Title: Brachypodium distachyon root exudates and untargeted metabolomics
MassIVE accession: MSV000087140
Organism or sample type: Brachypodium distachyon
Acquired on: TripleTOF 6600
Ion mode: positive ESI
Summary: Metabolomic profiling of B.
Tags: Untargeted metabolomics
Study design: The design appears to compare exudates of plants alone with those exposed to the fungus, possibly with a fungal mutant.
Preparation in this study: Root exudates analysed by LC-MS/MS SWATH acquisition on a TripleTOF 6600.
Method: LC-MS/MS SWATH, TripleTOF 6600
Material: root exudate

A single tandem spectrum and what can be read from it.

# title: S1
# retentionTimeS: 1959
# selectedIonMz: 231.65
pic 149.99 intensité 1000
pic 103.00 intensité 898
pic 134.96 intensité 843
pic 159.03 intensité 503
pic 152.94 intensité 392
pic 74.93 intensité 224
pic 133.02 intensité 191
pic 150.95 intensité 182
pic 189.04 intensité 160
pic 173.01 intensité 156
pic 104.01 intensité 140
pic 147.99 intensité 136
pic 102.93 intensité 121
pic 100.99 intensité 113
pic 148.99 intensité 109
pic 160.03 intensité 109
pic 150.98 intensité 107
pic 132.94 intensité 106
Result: Reads as inorganic or metal-containing ion. This scan alone may not settle the call. (p = 0.78)
